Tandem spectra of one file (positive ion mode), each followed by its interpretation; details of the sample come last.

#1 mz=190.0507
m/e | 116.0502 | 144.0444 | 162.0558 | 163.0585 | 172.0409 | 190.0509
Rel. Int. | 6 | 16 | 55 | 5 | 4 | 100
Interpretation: Likely Kynurenic acid, O=C(O)c1cc(=O)c2ccccc2[nH]1 (C10H7NO3, [M+H]+). Class: Quinolines and derivatives. Confidence 0.79. Eluted at 2.6 min.
Candidates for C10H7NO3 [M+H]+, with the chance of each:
  79% Kynurenic acid, O=C(O)c1cc(=O)c2ccccc2[nH]1
  5% 8-hydroxy-2-quinolinecarboxylic acid, O=C(O)c1ccc2cccc(O)c2n1
  16% not listed
Peak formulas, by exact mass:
  116.0502: C8H6N+
  144.0444: C9H6NO+
  162.0558: C9H8NO2+
  190.0509: C10H8NO3+ precursor

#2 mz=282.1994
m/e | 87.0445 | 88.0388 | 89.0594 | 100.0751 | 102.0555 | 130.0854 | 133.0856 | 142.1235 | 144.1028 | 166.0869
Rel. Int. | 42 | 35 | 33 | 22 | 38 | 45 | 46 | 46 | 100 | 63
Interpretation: No confident formula. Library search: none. Eluted at 2.7 min.

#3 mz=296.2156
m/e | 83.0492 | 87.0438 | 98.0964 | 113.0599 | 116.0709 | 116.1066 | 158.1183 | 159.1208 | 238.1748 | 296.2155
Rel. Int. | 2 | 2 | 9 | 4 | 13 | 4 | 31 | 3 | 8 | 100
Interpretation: By mass alone: 98.0964 C6H12N+, 87.0438 C4H7O2+. No confident formula. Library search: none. Eluted at 2.7 min.

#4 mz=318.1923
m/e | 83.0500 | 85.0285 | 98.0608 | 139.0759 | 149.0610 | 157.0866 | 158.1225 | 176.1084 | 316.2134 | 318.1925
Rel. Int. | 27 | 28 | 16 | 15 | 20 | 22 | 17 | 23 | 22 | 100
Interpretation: Ion C15H28NO6+, likely [M+H]+ of C15H27NO6; structure open. A better scan would help confirm this. Confidence 0.89. Eluted at 2.7 min.
Peak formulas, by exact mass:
  83.0500: C5H7O+
  85.0285: C4H5O2+
  98.0608: C5H8NO+
  139.0759: C8H11O2+
  149.0610: C9H9O2+
  157.0866: C8H13O3+
  318.1925: C15H28NO6+ precursor

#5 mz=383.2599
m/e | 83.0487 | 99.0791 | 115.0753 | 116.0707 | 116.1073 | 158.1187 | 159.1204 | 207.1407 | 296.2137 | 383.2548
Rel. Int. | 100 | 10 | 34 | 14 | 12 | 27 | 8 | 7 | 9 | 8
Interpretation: Tentative composition C25H35O3+. The call may need more than this one scan. Confidence 0.67. Eluted at 2.8 min.
Peak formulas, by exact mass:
  83.0487: C5H7O+
  115.0753: C6H11O2+
  383.2548: C25H35O3+ precursor

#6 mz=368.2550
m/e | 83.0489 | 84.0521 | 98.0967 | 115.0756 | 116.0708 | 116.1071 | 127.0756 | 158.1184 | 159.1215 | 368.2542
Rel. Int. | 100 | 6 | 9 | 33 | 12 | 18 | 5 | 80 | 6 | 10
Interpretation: By mass alone: 158.1184 C8H16NO2+, 127.0756 C7H11O2+, 116.0708 C5H10NO2+, 115.0756 C6H11O2+, 98.0967 C6H12N+. Formula candidates: C19H34N3O4+ (81% of fragment height). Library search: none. Eluted at 2.8 min.

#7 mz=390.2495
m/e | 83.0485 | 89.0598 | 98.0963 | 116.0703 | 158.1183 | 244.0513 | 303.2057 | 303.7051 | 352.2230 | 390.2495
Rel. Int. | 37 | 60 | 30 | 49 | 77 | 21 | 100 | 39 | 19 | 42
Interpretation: By mass alone: 158.1183 C8H16NO2+, 116.0703 C5H10NO2+, 98.0963 C6H12N+, 89.0598 C4H9O2+. Often a marker: 89.0598 (polyethylene glycol unit); isomers are possible. Formula candidates: C19H36NO7+ (66% of fragment height). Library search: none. Eluted at 2.8 min.

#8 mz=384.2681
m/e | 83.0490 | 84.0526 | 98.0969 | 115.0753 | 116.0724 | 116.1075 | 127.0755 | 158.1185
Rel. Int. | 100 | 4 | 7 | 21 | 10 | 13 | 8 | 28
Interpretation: By mass alone: 158.1185 C8H16NO2+, 116.1075 C6H14NO+, 98.0969 C6H12N+. No confident formula. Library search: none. Eluted at 2.8 min.

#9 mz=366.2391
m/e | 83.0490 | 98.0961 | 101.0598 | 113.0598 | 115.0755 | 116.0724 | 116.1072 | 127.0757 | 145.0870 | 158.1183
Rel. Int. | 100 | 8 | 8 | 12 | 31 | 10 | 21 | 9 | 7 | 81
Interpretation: By mass alone: 158.1183 C8H16NO2+, 145.0870 C7H13O3+, 127.0757 C7H11O2+, 116.1072 C6H14NO+, 98.0961 C6H12N+. Formula candidates: C19H32N3O4+ (88% of fragment height). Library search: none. Eluted at 2.8 min.

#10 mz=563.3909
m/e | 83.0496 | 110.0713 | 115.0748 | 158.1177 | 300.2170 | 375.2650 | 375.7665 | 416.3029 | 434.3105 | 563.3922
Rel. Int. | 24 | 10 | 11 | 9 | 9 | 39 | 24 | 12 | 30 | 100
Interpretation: By mass alone: 110.0713 C5H8N3+, 83.0496 C5H7O+. Often a marker: 110.0713 (histidine immonium); isomers are possible. No confident formula. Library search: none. Eluted at 2.9 min.

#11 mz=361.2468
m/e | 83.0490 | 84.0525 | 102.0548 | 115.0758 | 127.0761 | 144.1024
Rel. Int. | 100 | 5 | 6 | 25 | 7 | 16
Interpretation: By mass alone: 144.1024 C7H14NO2+, 127.0761 C7H11O2+, 115.0758 C6H11O2+, 102.0548 C4H8NO2+. No confident formula. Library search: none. Eluted at 2.9 min.

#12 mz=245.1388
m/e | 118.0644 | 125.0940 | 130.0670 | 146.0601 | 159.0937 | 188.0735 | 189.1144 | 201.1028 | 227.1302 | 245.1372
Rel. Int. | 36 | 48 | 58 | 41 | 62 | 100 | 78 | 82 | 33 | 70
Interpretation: No confident formula. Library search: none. Eluted at 2.9 min.

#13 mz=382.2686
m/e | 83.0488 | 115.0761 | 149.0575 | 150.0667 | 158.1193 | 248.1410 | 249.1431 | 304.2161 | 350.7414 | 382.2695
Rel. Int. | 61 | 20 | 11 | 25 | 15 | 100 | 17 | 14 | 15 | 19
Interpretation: By mass alone: 115.0761 C6H11O2+. No confident formula. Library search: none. Eluted at 3.0 min.

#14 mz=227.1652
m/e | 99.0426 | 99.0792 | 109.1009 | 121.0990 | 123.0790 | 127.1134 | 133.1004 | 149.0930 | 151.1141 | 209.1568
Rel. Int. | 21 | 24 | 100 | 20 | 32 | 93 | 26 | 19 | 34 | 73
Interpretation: Composition C13H23O3+; not identified further. Eluted at 3.0 min.

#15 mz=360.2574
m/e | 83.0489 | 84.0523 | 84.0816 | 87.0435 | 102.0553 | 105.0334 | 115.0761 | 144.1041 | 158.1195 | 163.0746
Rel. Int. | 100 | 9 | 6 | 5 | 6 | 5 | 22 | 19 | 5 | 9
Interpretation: By mass alone: 115.0761 C6H11O2+, 102.0553 C4H8NO2+, 84.0816 C5H10N+. Formula candidates: C19H38NO3S+ (58% of fragment height). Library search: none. Eluted at 3.0 min.

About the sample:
Organism or sample type: Homo sapiens
MS platform: maXis
Material: stool
Cesarean delivery: No
Treatment: antibiotic use: <1 month
Extract: 90% ethanol
Clinical group: rotavirus vaccine non-responder
Data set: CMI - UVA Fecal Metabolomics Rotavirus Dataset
Tags: CMI, GNPS, Fecal, Metabolomics
Repository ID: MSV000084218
